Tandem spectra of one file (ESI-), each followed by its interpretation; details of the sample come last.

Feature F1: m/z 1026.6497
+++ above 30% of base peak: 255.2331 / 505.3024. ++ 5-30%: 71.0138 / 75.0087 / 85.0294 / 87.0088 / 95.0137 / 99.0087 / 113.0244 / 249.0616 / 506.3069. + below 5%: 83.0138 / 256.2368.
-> By mass alone: 113.0244 C5H5O3-, 99.0087 C4H3O3-, 95.0137 C5H3O2-, 87.0088 C3H3O3-, 85.0294 C4H5O2-, 75.0087 C2H3O3-, 71.0138 C3H3O2-. Collision energy 27.5.

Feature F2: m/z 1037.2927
+++ above 30% of base peak: 132.0216 / 160.0165 / 175.0399 [C10H7O3-]. ++ 5-30%: 134.0373 [C8H6O2-•] / 161.0244 [C9H5O3-] / 193.0506 [C10H9O4-] / 861.2465 [C40H45O21-] / 1037.2939 [C50H53O24- (precursor)]. + below 5%: 119.0499 / 133.0293 [C8H5O2-] / 801.2256 / 843.2402.
-> C50H53O24-; most likely C50H54O24 as [M-H]-. No structure assigned. Collision energy 27.5.

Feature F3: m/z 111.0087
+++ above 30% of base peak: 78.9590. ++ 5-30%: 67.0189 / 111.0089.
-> C5H3O3-; most likely C5H4O3 as [M-H]-. No structure assigned. Some main peaks are unassigned, so the spectrum may be mixed. Collision energy 27.5.

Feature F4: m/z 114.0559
+++ above 30% of base peak: 114.0559 [C5H8NO2- (precursor)]. + below 5%: 66.0349 [C4H4N- (loss of CH4O2)] / 71.0137 [C3H3O2- (loss of C2H5N)] / 86.0246 [C3H4NO2- (loss of C2H4)].
-> Ion formula probably C5H8NO2-. The call may need more than this one scan. Collision energy 27.5.
Ranked candidates for C5H9NO2 [M-H]-: 4-methylazetidine-2-carboxylic acid, CC1CC(C(=O)O)N1 (7%); Allylglycine, C=CCC(N)C(=O)O (4%); Proline, O=C(O)C1CCCN1 (3%); none of these (86%)

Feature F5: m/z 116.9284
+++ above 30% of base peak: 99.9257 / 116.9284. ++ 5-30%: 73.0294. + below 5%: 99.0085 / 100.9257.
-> No confident match or formula. Collision energy 27.5.

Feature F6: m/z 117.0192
+++ above 30% of base peak: 73.0294 [C3H5O2- (loss of CO2)]. ++ 5-30%: 99.0087 [C4H3O3- (loss of H2O)] / 117.0193 [C4H5O4- (precursor)].
-> Likely Succinic acid, O=C(O)CCC(=O)O (C4H6O4, [M-H]-). Collision energy 27.5.
Ranked candidates for C4H6O4 [M-H]-: Succinic acid, O=C(O)CCC(=O)O (73%); none of these (27%)

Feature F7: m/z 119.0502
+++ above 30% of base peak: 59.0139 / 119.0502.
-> Ion formula C8H7O-; adduct and structure open. Some main peaks are unassigned, so the spectrum may be mixed. Collision energy 27.5.

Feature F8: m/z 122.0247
+++ above 30% of base peak: 122.0246 [C6H4NO2- (precursor)]. ++ 5-30%: 94.0297 [C5H4NO- (loss of CO)]. + below 5%: 67.0301 / 78.0350 [C5H4N- (loss of CO2)] / 80.0503 / 104.9072.
-> C6H4NO2-; most likely C6H5NO2 as [M-H]-. No structure assigned. Collision energy 27.5.

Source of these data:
Species named by the depositors: Zea mays
MS platform: Q Exactive
Study: Reference metabolome of Zea mays, several tissues, redundant spectra removed
